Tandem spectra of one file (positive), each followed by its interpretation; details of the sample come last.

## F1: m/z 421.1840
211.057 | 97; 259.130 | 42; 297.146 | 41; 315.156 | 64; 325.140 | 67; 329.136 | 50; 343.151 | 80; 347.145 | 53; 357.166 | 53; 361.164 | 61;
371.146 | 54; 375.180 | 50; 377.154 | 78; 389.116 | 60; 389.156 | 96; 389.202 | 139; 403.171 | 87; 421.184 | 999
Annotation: C22H29O8+; most likely C22H28O8 as [M+H]+. No structure assigned. Eluted at 369 s.
Peak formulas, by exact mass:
  259.130 C16H19O3+ (C6H10O5 lost)
  297.146 C19H21O3+ (C3H8O5 lost)
  325.140 C20H21O4+ (C2H8O4 lost)
  329.136 C19H21O5+ (C3H8O3 lost)
  343.151 C20H23O5+ (C2H6O3 lost)
  371.146 C21H23O6+ (CH6O2 lost)
  389.156 C21H25O7+ (CH4O lost)
  403.171 C22H27O7+ (H2O lost)
  421.184 precursor

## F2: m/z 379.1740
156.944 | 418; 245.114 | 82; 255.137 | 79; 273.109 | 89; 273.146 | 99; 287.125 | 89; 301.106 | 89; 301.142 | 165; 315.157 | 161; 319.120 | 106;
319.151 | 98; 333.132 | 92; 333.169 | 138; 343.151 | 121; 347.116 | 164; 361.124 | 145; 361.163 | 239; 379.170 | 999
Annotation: C20H27O7+; most likely C20H26O7 as [M+H]+. No structure assigned. Eluted at 317 s.

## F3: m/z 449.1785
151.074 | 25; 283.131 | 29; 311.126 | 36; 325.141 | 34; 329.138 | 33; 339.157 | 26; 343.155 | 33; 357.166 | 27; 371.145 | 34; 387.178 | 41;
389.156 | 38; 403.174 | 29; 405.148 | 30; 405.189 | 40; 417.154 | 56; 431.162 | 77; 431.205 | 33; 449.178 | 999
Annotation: The ion is C23H29O9+. Eluted at 343 s.
Peak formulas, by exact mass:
  151.074 C9H11O2+
  283.131 C18H19O3+ (C5H10O6 lost)
  311.126 C19H19O4+ (C4H10O5 lost)
  325.141 C20H21O4+ (C3H8O5 lost)
  339.157 C21H23O4+ (C2H6O5 lost)
  371.145 C21H23O6+ (C2H6O3 lost)
  387.178 C22H27O6+ (CH2O3 lost)
  389.156 C21H25O7+ (C2H4O2 lost)
  405.189 C22H29O7+ (CO2 lost)
  449.178 precursor

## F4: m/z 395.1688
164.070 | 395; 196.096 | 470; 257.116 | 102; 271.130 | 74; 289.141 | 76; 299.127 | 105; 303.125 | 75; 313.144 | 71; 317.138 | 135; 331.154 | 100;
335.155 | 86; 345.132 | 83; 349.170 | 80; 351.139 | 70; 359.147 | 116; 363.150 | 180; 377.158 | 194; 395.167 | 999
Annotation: The ion is C20H27O8+. This scan alone may not settle the call. Eluted at 316 s.

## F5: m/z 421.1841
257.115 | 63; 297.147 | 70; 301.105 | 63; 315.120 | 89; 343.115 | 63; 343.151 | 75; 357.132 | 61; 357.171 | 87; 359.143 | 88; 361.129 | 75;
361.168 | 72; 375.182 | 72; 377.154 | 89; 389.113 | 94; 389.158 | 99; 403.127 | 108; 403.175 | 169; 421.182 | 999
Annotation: The ion is C22H29O8+. Eluted at 312 s.

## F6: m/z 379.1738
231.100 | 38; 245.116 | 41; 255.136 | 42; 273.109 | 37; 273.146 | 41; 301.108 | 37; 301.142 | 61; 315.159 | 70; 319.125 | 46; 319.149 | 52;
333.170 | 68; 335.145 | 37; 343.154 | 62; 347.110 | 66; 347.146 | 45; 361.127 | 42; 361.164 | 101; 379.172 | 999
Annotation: The ion is C20H27O7+. This scan alone may not settle the call. Eluted at 335 s.

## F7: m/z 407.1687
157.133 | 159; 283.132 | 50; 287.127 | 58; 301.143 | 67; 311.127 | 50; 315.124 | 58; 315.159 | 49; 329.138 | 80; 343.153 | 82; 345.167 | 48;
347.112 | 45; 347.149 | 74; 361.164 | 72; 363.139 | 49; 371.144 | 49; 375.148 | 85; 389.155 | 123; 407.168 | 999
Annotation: The ion is C21H27O8+. This scan alone may not settle the call. Eluted at 323 s.

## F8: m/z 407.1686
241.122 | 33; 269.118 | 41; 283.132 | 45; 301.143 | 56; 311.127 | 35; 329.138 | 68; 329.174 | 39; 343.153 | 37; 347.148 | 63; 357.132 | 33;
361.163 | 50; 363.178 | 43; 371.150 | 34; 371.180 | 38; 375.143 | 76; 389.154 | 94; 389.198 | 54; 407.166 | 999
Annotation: C21H27O8+; most likely C21H26O8 as [M+H]+. No structure assigned. Eluted at 359 s.

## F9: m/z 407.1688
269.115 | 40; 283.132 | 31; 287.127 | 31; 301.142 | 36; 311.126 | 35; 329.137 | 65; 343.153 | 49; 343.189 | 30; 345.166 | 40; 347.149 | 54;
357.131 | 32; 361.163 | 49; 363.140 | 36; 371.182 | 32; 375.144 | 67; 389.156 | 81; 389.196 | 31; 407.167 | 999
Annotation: C21H27O8+; most likely C21H26O8 as [M+H]+. No structure assigned. Eluted at 333 s.
Peak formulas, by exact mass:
  269.115 C17H17O3+ (C4H10O5 lost)
  283.132 C18H19O3+ (C3H8O5 lost)
  301.142 C18H21O4+ (C3H6O4 lost)
  311.126 C19H19O4+ (C2H8O4 lost)
  329.137 C19H21O5+ (C2H6O3 lost)
  343.153 C20H23O5+ (CH2O2 + H2O lost)
  345.166 C20H25O5+ (CH2O3 lost)
  357.131 C20H21O6+ (CH6O2 lost)
  361.163 C20H25O6+ (CH2O2 lost)
  389.156 C21H25O7+ (H2O lost)
  407.167 precursor

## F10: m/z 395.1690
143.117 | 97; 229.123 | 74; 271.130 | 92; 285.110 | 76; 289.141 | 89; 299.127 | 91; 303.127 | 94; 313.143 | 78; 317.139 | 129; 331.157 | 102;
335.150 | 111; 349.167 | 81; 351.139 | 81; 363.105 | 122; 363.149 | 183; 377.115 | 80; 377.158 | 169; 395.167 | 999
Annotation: C20H27O8+; most likely C20H26O8 as [M+H]+. No structure assigned. Eluted at 309 s.

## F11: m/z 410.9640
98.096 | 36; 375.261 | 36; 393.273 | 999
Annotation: Likely inorganic or metal-containing ion. This scan alone may not settle the call. Eluted at 341 s.

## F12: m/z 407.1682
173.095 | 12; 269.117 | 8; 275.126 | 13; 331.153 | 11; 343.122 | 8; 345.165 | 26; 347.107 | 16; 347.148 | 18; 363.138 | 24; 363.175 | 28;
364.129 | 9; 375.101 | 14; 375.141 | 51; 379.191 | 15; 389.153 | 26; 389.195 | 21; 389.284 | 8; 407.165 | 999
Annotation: The ion is C21H27O8+. This scan alone may not settle the call. Eluted at 364 s.

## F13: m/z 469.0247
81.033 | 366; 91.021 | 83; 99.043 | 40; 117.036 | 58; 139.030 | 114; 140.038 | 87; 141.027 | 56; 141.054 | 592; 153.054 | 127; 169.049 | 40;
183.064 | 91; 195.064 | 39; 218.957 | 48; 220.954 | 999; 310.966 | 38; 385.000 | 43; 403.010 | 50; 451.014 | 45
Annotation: Small ions: 153.054 C8H9O3+, 141.054 C7H9O3+, 81.033 C5H5O+. Eluted at 327 s.

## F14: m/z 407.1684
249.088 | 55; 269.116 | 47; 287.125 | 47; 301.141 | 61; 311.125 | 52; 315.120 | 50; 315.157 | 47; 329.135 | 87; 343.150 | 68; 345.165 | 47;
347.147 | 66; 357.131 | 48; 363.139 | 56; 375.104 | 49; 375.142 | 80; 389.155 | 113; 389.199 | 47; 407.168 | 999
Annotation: C21H27O8+; most likely C21H26O8 as [M+H]+. No structure assigned. Eluted at 338 s.
Peak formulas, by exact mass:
  269.116 C17H17O3+ (C4H10O5 lost)
  287.125 C17H19O4+ (C4H8O4 lost)
  301.141 C18H21O4+ (C3H6O4 lost)
  311.125 C19H19O4+ (C2H8O4 lost)
  315.120 C18H19O5+ (C3H8O3 lost)
  315.157 C19H23O4+ (C2H4O4 lost)
  329.135 C19H21O5+ (C2H6O3 lost)
  347.147 C19H23O6+ (C2H4O2 lost)
  357.131 C20H21O6+ (CH6O2 lost)
  375.142 C20H23O7+ (CH4O lost)
  407.168 precursor

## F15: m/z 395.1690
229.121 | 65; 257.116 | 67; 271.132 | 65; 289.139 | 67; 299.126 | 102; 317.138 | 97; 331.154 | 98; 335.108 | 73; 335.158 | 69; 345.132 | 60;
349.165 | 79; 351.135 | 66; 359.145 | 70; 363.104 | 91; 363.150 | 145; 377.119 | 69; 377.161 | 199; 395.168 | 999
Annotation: C20H27O8+; most likely C20H26O8 as [M+H]+. No structure assigned. Eluted at 302 s.

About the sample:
Source given for the study: environmental samples
Mass spectrometer: LTQ Orbitrap Elite
Material: seawater or river water, PPL solid-phase extract
Project: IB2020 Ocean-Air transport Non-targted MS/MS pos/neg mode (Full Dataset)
